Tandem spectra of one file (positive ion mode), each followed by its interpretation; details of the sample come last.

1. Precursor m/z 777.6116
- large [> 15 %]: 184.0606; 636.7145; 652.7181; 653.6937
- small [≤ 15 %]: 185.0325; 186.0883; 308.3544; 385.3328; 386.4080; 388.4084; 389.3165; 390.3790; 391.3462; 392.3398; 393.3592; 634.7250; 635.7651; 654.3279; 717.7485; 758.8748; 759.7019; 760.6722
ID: Best ion formula, uncertain: C42H86N2O8P+. Some main peaks are unassigned, so the spectrum may be mixed. Elutes at 61.6 min.

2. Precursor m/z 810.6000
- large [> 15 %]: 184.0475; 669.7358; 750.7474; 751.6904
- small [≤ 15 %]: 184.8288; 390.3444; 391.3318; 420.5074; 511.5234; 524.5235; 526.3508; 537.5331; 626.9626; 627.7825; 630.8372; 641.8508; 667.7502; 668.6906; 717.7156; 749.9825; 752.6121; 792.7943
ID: Best ion formula, uncertain: C46H85NO8P+. Some main peaks are unassigned, so the spectrum may be mixed. Elutes at 61.6 min.

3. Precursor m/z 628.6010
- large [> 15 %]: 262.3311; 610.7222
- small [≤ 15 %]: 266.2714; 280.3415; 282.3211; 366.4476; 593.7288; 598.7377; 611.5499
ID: Likely inorganic or metal-containing ion. Elutes at 61.8 min.

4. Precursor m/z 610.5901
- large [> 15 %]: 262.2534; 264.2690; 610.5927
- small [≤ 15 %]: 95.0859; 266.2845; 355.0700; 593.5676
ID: Best ion formula, uncertain: C42H76NO+. Elutes at 61.9 min.
Peaks:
610.5927 = C42H76NO+ (precursor)
264.2690 = C18H34N+
262.2534 = C18H32N+

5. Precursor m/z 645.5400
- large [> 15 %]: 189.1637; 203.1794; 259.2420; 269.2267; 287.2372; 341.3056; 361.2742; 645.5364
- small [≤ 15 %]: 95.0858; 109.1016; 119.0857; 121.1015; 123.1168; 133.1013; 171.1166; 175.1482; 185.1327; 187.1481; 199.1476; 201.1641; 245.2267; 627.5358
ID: Tentative formulas, best first: C36H73N2O7+ 0.22; C41H73O5+ 0.09. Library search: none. Elutes at 61.9 min.

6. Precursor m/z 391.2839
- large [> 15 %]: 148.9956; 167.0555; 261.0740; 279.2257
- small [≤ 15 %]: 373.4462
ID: Best ion formula, uncertain: C24H39O4+. Some main peaks are unassigned, so the spectrum may be mixed. Elutes at 61.9 min.

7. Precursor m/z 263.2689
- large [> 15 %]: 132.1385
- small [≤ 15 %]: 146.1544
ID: Best ion formula, uncertain: C14H35N2O2+. Elutes at 62.1 min.
Peaks:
132.1385 = C7H18NO+

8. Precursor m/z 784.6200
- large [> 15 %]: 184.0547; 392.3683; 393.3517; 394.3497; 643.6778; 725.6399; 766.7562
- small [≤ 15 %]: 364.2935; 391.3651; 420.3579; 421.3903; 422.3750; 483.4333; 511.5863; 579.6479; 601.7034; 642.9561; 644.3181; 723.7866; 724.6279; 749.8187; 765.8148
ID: Best ion formula, uncertain: C45H87NO7P+. Some main peaks are unassigned, so the spectrum may be mixed. Elutes at 62.1 min.

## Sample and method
Organism: Mus musculus; MERS coronavirus
Mass spectrometer: LTQ Orbitrap Velos
Study design: Lipidomics of lungs from hDPP4 transgenic mice infected with mouse-adapted icMERS-CoV at two doses, compared with mock-infected controls, sampled on days 2, 4 and 7. The study is part of a multi-omics compendium of host responses to viral infection.
Strain: C57BL/6J-hDPP4
Treatment: icMERS-CoV MA1 infection, 5x10^4 pfu
Time: day 2
Material: lung
Method: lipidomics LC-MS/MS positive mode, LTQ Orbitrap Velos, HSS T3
Dose: 5x10^4 pfu
Study: Mouse lung lipidome response to an icMERS coronavirus MM001
